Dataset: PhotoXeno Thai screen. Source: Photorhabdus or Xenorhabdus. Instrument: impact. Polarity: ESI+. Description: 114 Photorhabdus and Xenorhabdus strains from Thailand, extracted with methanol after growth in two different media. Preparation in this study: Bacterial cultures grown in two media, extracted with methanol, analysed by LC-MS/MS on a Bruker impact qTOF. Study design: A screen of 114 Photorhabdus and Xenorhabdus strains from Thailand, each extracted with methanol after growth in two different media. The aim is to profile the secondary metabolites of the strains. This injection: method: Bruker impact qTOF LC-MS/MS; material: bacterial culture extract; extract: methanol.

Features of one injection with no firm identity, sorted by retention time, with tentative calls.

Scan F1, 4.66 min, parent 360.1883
dominant, >70%: 120.080 [C8H10N+] 217.133 [C13H17N2O+]
major, 30-70%: 116.069 [C5H10NO2+]
minor, 10-30%: 218.136 245.129 [C14H17N2O2+] 263.139 [C14H19N2O3+]
trace, <10%: 103.053 110.070 117.073 121.083 148.075 213.123 [C10H17N2O3+] 246.132 264.142
Call: [M+H]+ of C19H25N3O4; a weak lead is Pro-Phe-Pro, O=C(NC(Cc1ccccc1)C(=O)N1CCCC1C(=O)O)C1CCCN1 or something close to it. Likely class: Polypeptides.
Structure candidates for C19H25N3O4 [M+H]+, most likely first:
- Pro-Phe-Pro, O=C(NC(Cc1ccccc1)C(=O)N1CCCC1C(=O)O)C1CCCN1: 0.48
- Phe-Pro-Pro, NC(Cc1ccccc1)C(=O)N1CCCC1C(=O)N1CCCC1C(=O)O: 0.08
- other: 0.44

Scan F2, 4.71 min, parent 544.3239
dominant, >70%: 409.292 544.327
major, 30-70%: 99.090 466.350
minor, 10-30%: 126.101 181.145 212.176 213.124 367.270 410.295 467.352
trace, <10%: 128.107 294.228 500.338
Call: Low-mass fragments fit 99.090 C5H11N2+.

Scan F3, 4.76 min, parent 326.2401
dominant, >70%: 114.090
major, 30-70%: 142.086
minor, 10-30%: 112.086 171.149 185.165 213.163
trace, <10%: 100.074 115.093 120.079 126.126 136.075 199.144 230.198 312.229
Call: Tentative formulas, best first: C17H32N3O3+ 0.23.

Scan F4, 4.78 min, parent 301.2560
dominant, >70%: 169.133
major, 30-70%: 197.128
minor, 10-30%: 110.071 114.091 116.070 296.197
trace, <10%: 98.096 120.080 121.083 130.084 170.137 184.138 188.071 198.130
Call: Low-mass fragments fit 116.070 C5H10NO2+, 98.096 C6H12N+.

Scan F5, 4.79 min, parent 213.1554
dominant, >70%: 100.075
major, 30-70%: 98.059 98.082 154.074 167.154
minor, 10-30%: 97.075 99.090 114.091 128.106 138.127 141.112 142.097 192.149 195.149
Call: No confident match or formula.

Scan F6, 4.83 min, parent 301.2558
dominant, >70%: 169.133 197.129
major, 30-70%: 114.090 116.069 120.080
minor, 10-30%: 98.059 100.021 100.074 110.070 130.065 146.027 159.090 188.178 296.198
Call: Low-mass fragments fit 116.069 C5H10NO2+.

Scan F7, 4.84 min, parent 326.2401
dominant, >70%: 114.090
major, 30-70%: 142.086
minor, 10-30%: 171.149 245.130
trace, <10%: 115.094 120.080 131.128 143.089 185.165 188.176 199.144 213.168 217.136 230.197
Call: Tentative formulas, best first: C17H32N3O3+ 0.24.

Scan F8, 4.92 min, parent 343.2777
dominant, >70%: 114.090 [C6H12NO+] 343.280 [C16H35N6O2+ (precursor)]
major, 30-70%: 110.095 [C7H12N+] 140.143 [C9H18N+] 142.087 [C7H12NO2+] 155.117 [C8H15N2O+] 203.121
minor, 10-30%: 104.052 116.069 [C5H10NO2+] 131.130 185.166 [C10H21N2O+] 213.170 [C10H21N4O+] 230.198 [C10H24N5O+]
trace, <10%: 197.164 [C11H21N2O+]
Call: Tentative composition C16H35N6O2+.

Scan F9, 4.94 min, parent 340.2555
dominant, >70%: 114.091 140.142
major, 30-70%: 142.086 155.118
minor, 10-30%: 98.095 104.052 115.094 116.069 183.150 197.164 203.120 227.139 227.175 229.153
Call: Tentative formulas, best first: C18H34N3O3+ 0.14. Low-mass fragments fit 140.142 C9H18N+, 116.069 C5H10NO2+, 98.095 C6H12N+.

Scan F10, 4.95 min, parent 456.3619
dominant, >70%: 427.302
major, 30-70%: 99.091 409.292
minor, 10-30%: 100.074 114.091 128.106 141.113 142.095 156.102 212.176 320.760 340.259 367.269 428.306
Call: Low-mass fragments fit 99.091 C5H11N2+.

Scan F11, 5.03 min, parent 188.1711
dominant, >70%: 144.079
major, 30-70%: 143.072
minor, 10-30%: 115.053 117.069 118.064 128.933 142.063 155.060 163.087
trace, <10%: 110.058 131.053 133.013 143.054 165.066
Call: Not annotated.

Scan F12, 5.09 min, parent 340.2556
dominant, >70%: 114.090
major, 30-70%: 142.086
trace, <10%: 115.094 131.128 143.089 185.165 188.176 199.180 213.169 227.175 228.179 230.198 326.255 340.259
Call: Tentative formulas, best first: C18H34N3O3+ 0.19.

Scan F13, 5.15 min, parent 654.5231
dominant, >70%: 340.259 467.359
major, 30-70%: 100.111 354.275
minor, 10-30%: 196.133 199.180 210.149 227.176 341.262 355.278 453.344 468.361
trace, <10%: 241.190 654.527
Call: Low-mass fragments fit 100.111 C6H14N+.

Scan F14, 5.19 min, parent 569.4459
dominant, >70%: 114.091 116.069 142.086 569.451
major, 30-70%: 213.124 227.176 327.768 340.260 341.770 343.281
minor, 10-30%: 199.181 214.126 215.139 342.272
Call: Low-mass fragments fit 116.069 C5H10NO2+.

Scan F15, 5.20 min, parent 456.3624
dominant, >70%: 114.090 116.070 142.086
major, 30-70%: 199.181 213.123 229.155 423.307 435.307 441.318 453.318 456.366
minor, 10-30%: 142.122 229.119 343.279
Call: Low-mass fragments fit 116.070 C5H10NO2+.
